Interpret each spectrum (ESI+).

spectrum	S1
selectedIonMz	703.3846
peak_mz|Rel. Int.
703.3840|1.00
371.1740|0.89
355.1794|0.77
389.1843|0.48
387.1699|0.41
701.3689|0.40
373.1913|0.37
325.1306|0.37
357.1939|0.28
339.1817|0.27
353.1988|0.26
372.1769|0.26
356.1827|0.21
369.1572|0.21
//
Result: Tentative formulas, best first: C34H59N2O11S+ 0.40. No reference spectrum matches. Elutes at 6.2 min.

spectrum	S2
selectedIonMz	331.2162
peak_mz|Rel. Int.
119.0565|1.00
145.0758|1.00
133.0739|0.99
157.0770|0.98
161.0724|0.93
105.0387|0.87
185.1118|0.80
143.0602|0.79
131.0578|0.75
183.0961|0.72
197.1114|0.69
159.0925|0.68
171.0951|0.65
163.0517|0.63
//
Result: By mass alone: 145.0758 C9H9N2+. No formula scored well. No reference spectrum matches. Elutes at 6.4 min.

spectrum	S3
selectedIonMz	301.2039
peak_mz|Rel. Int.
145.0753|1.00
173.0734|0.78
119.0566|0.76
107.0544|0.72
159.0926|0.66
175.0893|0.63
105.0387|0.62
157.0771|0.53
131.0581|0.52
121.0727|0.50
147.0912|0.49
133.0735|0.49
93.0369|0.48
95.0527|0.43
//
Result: No formula scored well. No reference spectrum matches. Elutes at 6.5 min.

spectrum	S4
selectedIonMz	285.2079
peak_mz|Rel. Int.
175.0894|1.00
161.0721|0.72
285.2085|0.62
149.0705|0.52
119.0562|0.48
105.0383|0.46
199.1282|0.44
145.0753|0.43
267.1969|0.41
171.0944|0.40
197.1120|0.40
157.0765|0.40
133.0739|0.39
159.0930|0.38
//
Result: Precursor loses H2O to 267.1969. No formula scored well. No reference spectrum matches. Elutes at 6.3 min.

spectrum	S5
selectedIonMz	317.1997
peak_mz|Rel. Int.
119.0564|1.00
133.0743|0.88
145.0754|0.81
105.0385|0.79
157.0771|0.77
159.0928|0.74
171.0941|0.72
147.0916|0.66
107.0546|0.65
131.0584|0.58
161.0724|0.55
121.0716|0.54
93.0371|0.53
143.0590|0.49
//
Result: No formula scored well. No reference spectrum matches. Elutes at 6.0 min.

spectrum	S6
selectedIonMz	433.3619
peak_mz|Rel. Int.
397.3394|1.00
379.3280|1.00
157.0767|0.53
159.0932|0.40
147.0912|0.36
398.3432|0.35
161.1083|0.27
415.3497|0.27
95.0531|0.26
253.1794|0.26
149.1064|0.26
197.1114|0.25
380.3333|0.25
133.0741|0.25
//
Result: Precursor loses H2O to 415.3497, 2 H2O to 397.3394. No formula scored well. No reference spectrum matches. Elutes at 6.2 min.

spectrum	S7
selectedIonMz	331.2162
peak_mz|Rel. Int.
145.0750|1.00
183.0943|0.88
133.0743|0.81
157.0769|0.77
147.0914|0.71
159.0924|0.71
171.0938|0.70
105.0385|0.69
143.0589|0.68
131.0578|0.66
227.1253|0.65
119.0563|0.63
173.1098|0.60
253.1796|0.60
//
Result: No formula scored well. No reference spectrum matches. Elutes at 6.2 min.

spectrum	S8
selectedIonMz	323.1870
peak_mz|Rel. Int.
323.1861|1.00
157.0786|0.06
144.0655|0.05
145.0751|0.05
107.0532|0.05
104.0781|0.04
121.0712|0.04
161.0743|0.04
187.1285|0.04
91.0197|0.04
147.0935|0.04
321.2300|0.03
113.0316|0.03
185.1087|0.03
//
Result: Tentative composition C18H27O5+. Possibly formed in the source. Elutes at 6.4 min.

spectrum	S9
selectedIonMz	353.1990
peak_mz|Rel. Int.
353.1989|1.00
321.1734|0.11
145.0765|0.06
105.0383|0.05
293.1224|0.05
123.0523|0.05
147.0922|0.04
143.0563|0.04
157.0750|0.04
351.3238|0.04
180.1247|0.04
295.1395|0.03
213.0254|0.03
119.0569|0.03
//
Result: By mass alone: 145.0765 C9H9N2+. No formula scored well. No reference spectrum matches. Elutes at 6.2 min.

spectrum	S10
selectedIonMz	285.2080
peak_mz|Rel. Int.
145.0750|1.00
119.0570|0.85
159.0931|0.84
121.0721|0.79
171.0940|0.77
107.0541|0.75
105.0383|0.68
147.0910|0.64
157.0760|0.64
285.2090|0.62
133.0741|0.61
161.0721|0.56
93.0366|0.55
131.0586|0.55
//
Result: No formula scored well. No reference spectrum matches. Elutes at 6.4 min.

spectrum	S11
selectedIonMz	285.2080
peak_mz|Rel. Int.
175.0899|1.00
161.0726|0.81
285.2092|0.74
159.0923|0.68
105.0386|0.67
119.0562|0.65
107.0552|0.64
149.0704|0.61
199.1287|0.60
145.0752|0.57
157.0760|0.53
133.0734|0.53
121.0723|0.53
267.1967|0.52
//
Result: Precursor loses H2O to 267.1967. No formula scored well. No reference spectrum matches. Elutes at 6.3 min.

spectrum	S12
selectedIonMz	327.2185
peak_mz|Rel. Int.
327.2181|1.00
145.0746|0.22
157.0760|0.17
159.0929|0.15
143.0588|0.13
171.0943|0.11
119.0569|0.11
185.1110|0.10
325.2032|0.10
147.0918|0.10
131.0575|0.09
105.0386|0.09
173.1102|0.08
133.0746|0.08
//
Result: No formula scored well. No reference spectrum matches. Elutes at 6.1 min.

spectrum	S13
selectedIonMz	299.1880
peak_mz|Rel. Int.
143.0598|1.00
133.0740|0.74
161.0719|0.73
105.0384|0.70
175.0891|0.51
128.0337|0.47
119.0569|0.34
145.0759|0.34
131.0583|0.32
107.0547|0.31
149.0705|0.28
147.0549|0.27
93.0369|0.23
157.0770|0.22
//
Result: By mass alone: 147.0549 C8H7N2O+, 145.0759 C9H9N2+. No formula scored well. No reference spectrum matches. Elutes at 6.4 min.

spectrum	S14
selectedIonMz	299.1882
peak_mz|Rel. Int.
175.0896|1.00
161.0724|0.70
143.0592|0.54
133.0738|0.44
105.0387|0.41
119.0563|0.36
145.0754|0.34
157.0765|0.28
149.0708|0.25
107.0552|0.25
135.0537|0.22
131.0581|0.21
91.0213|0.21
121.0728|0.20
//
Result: No formula scored well. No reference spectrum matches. Elutes at 6.3 min.

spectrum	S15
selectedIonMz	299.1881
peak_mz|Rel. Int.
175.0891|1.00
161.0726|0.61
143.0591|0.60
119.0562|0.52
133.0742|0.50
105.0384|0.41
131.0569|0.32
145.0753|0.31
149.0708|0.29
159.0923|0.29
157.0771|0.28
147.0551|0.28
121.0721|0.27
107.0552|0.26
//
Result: No formula scored well. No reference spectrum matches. Elutes at 6.3 min.

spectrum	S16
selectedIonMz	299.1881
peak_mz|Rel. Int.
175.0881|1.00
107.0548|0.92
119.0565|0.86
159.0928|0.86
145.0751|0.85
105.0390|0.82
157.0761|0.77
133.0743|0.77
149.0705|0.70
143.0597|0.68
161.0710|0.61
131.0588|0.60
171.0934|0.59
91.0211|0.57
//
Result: No formula scored well. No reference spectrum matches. Elutes at 6.0 min.

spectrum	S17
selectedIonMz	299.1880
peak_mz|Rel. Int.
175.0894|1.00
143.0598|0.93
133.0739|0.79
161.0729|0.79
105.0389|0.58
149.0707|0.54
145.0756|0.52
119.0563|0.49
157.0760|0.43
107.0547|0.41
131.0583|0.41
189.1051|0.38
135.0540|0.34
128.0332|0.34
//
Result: By mass alone: 145.0756 C9H9N2+. No formula scored well. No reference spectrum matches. Elutes at 6.4 min.

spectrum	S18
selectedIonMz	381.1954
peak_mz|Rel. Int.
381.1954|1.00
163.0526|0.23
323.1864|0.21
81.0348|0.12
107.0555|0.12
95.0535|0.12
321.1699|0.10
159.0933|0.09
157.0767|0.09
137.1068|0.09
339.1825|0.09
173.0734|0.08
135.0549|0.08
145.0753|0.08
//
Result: By mass alone: 137.1068 C8H13N2+, 135.0549 C7H7N2O+. No formula scored well. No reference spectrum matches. Elutes at 6.1 min.

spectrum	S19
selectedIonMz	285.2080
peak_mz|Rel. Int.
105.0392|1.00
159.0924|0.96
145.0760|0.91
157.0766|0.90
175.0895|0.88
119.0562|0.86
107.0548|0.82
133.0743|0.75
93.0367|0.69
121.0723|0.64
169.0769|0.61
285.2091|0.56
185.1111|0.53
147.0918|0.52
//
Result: By mass alone: 145.0760 C9H9N2+. No formula scored well. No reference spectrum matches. Elutes at 6.4 min.

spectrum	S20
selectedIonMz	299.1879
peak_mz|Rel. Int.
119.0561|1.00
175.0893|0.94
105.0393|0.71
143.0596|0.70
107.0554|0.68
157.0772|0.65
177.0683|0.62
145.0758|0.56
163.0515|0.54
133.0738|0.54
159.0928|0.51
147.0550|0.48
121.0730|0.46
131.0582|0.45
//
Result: By mass alone: 145.0758 C9H9N2+. No formula scored well. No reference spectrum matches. Elutes at 6.3 min.

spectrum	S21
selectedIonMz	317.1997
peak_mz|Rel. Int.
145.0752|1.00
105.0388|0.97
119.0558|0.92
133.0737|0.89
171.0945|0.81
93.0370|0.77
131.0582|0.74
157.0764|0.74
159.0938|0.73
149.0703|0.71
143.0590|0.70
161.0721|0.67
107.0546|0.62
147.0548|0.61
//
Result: No formula scored well. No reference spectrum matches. Elutes at 6.3 min.

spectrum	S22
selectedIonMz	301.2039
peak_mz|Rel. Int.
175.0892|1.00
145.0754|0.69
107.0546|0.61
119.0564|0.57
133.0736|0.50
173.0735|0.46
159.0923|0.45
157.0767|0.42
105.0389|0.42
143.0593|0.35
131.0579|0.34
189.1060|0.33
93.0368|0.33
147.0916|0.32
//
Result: No formula scored well. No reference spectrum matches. Elutes at 6.6 min.

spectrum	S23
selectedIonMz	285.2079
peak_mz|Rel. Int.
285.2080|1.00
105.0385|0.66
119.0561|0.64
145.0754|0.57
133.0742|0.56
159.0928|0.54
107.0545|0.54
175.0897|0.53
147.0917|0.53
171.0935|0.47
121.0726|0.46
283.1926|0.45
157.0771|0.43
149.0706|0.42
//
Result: By mass alone: 145.0754 C9H9N2+. No formula scored well. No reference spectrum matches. Elutes at 6.5 min.

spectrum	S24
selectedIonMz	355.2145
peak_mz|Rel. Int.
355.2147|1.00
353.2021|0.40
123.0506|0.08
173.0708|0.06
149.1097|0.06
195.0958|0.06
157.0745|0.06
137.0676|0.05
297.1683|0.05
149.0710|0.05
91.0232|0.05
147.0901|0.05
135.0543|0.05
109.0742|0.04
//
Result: Tentative composition C23H28N2Na+. A better scan would help confirm this. Elutes at 6.3 min.

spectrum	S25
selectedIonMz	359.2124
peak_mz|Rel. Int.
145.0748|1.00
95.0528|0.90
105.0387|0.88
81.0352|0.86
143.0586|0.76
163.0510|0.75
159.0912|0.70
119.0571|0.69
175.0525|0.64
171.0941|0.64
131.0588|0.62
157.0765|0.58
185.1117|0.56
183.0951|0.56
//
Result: No formula scored well. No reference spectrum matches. Elutes at 6.1 min.

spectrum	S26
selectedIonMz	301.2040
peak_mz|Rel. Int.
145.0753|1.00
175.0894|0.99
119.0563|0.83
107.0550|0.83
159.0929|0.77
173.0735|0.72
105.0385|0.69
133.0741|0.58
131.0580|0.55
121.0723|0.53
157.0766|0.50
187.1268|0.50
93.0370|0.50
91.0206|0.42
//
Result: No formula scored well. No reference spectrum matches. Elutes at 6.5 min.

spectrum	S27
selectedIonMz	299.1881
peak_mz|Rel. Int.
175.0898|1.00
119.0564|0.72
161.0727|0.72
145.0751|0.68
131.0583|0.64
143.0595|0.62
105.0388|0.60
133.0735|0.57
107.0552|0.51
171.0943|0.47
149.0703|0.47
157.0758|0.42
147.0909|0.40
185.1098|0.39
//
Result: No formula scored well. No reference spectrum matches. Elutes at 6.2 min.

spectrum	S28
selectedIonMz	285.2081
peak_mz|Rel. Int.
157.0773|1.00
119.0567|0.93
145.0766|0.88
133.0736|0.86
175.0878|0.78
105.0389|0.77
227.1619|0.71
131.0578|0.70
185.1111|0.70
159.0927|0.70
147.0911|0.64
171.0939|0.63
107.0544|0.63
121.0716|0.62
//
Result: By mass alone: 145.0766 C9H9N2+. No formula scored well. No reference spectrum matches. Elutes at 6.2 min.

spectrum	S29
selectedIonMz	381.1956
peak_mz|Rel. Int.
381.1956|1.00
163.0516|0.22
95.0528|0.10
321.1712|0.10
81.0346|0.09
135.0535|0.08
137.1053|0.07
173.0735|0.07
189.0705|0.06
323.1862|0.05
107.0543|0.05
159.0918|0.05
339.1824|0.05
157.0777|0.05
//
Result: No formula scored well. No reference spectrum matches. Elutes at 6.1 min.

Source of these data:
Organism: Sarcophyton glaucum
Instrument: maXis
Material: soft coral crude extract
Extract: dichloromethane-methanol (1:1)
Setting: West Channel
Method: C18 reverse phase, ESI positive, maXis
Latitude and longitude as deposited: 7.54 N, 134.47 E
Strain: S. glaucum clade D
Data set: Sarcophyton coral samples from Palau
